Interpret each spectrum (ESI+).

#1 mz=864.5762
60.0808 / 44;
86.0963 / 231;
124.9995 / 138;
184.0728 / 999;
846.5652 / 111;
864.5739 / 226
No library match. Formula: undetermined. Losses from the precursor: H2O to 846.5652. Low-mass fragments fit 86.0963 C5H12N+. Elutes at 6.9 min. Energy setting: 32.

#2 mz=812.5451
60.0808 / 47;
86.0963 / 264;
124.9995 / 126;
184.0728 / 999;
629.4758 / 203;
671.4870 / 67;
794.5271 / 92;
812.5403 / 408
Tentative composition C42H80NNaO10P+. Confidence 0.57. Elutes at 6.8 min. Energy setting: 32.
Fragment ions: m/z 812.5403 C42H80NNaO10P+ (precursor); m/z 794.5271 C42H78NNaO9P+ (H2O lost); m/z 86.0963 C5H12N+; m/z 60.0808 C3H10N+

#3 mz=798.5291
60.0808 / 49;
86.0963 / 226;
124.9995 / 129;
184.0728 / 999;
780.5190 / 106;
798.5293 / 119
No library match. Formula: undetermined. Losses from the precursor: H2O to 780.5190. Low-mass fragments fit 86.0963 C5H12N+. Elutes at 6.8 min. Energy setting: 32.

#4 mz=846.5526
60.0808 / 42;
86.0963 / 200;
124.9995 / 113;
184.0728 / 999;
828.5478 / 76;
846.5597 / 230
A weak lead: PC 36:4;O4, C44H80NO12P, [M+H]+. Confidence 0.51. Elutes at 6.8 min. Energy setting: 32.
Fragment ions: m/z 184.0728 C5H15NO4P+; m/z 124.9995 C2H6O4P+; m/z 86.0963 C5H12N+; m/z 60.0808 C3H10N+

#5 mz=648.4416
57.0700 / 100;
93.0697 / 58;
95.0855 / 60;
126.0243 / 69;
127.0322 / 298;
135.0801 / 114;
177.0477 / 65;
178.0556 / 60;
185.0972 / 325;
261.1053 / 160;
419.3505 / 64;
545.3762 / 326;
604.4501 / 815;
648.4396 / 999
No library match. Formula: undetermined. Losses from the precursor: CO2 to 604.4501. Low-mass fragments fit 95.0855 C7H11+, 93.0697 C7H9+, 57.0700 C4H9+. Elutes at 6.9 min. Energy setting: 32.

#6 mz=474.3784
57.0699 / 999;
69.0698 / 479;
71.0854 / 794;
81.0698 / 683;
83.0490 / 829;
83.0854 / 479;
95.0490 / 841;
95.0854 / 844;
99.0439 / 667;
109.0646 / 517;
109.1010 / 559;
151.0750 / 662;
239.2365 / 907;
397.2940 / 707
Ion C26H52NO6+, likely [M+NH4]+ of C26H48O6; structure open. Confidence 0.73. Elutes at 6.9 min. Energy setting: 32.
Fragment ions: m/z 397.2940 C23H41O5+ (C3H11NO lost); m/z 239.2365 C16H31O+; m/z 151.0750 C9H11O2+; m/z 109.1010 C8H13+; m/z 109.0646 C7H9O+; m/z 99.0439 C5H7O2+; m/z 95.0854 C7H11+; m/z 95.0490 C6H7O+; m/z 83.0854 C6H11+; m/z 83.0490 C5H7O+; m/z 81.0698 C6H9+; m/z 71.0854 C5H11+; m/z 69.0698 C5H9+; m/z 57.0699 C4H9+

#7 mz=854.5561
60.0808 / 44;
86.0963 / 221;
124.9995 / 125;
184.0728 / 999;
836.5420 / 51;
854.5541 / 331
A weak lead: PC 38:6;O3, C46H80NO11P, [M+H]+. Confidence 0.64. Elutes at 6.9 min. Energy setting: 32.
Fragment ions: m/z 854.5541 C46H81NO11P+ (precursor); m/z 836.5420 C46H79NO10P+ (H2O lost); m/z 184.0728 C5H15NO4P+; m/z 124.9995 C2H6O4P+; m/z 86.0963 C5H12N+; m/z 60.0808 C3H10N+

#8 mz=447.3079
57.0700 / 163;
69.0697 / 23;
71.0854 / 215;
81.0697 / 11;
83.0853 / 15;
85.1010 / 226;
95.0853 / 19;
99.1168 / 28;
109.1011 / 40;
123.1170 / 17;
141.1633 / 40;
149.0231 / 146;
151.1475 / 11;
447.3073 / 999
Tentative composition C25H44NaO5+. This ion alone may not settle the call. Confidence 0.68. Elutes at 6.8 min. Energy setting: 32.
Fragment ions: m/z 447.3073 C25H44NaO5+ (precursor); m/z 151.1475 C11H19+; m/z 149.0231 C8H5O3+; m/z 141.1633 C10H21+; m/z 109.1011 C8H13+; m/z 99.1168 C7H15+; m/z 95.0853 C7H11+; m/z 85.1010 C6H13+; m/z 83.0853 C6H11+; m/z 81.0697 C6H9+; m/z 71.0854 C5H11+; m/z 69.0697 C5H9+; m/z 57.0700 C4H9+

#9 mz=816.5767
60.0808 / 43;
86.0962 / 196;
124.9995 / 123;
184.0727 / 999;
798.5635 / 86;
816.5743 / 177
Tentative composition C44H83NO10P+. Class: Glycerophospholipids. Confidence 0.81. Elutes at 6.8 min. Energy setting: 32.
Fragment ions: m/z 816.5743 C44H83NO10P+ (precursor); m/z 798.5635 C44H81NO9P+ (H2O lost); m/z 184.0727 C5H15NO4P+; m/z 124.9995 C2H6O4P+; m/z 86.0962 C5H12N+; m/z 60.0808 C3H10N+

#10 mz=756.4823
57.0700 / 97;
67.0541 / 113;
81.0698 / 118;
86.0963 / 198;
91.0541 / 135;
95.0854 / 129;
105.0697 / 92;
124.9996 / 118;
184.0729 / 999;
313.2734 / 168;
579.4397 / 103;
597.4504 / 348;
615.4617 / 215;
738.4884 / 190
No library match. Tentative formulas, best first: C40H71NO10P+ (94% of fragment height). Losses from the precursor: C2H8NO4P to 615.4617. Low-mass fragments fit 105.0697 C8H9+, 95.0854 C7H11+, 91.0541 C7H7+, 86.0963 C5H12N+, 81.0698 C6H9+, 67.0541 C5H7+, 57.0700 C4H9+. Elutes at 6.8 min. Energy setting: 32.

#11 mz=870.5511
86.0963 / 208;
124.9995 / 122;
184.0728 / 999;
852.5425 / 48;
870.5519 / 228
Tentative composition C46H81NO12P+. Class: Glycerophospholipids. Confidence 0.76. Elutes at 6.8 min. Energy setting: 32.
Structure candidates, most likely first: CCCCCC(O)C=CC1C(=O)CC(O)C1CCCCCCC(=O)OC(COC(=O)CCCCCCCCc1oc(CCC)c(C)c1C)COP(=O)(O)OCC[N+](C)(C)C as [M+H]+: 0.15; CCCCCC(O)C=CC1C(=O)CC(O)C1CCCCCCC(=O)OCC(COP(=O)(O)OCC[N+](C)(C)C)OC(=O)CCCCCCCCc1oc(CCC)c(C)c1C as [M+H]+: 0.08; CCC=CCC(C=CC1C2CC(OO2)C1CC=CCCCC(=O)OC(COC(=O)CCCCCCCC=CCCCCCCCC)COP(=O)([O-])OCC[N+](C)(C)C)OO as [M+H]+: 0.03; other: 0.74
Fragment ions: m/z 870.5519 C46H81NO12P+ (precursor); m/z 852.5425 C46H79NO11P+ (H2O lost); m/z 184.0728 C5H15NO4P+; m/z 124.9995 C2H6O4P+; m/z 86.0963 C5H12N+

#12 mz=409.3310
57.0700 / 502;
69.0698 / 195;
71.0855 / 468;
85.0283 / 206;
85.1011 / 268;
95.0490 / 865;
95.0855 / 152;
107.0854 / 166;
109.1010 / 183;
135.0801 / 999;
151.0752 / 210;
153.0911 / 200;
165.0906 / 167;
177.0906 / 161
Ion C25H45O4+, likely [M+H]+ of C25H44O4; structure open. A better scan would help confirm this. Confidence 0.85. Elutes at 6.9 min. Energy setting: 32.
Fragment ions: m/z 177.0906 C11H13O2+; m/z 165.0906 C10H13O2+; m/z 153.0911 C9H13O2+; m/z 151.0752 C9H11O2+; m/z 135.0801 C9H11O+; m/z 109.1010 C8H13+; m/z 107.0854 C8H11+; m/z 95.0855 C7H11+; m/z 95.0490 C6H7O+; m/z 85.1011 C6H13+; m/z 85.0283 C4H5O2+; m/z 71.0855 C5H11+; m/z 69.0698 C5H9+; m/z 57.0700 C4H9+

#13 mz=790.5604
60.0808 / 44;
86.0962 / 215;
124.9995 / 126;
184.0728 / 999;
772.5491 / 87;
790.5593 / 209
A weak lead: PC 34:2;O2, C42H80NO10P, [M+H]+. Confidence 0.64. Elutes at 6.9 min. Energy setting: 32.
Fragment ions: m/z 790.5593 C42H81NO10P+ (precursor); m/z 772.5491 C42H79NO9P+ (H2O lost); m/z 184.0728 C5H15NO4P+; m/z 124.9995 C2H6O4P+; m/z 86.0962 C5H12N+; m/z 60.0808 C3H10N+

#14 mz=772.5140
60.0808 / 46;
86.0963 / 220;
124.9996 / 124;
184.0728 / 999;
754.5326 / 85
Tentative composition C41H75NO10P+. Class: Glycerophospholipids. Confidence 0.66. Elutes at 6.8 min. Energy setting: 32.
Fragment ions: m/z 184.0728 C5H15NO4P+; m/z 124.9996 C2H6O4P+; m/z 86.0963 C5H12N+; m/z 60.0808 C3H10N+

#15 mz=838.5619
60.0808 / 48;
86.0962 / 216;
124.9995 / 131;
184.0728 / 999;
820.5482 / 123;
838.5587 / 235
Tentative composition C44H82NNaO10P+. Class: Glycerophospholipids. This ion alone may not settle the call. Confidence 0.74. Elutes at 6.8 min. Energy setting: 32.
Fragment ions: m/z 838.5587 C44H82NNaO10P+ (precursor); m/z 820.5482 C44H80NNaO9P+ (H2O lost); m/z 86.0962 C5H12N+; m/z 60.0808 C3H10N+

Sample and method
Organism or sample type: Mus musculus
MS platform: Thermo Q Exactive HF hybrid Orbitrap
This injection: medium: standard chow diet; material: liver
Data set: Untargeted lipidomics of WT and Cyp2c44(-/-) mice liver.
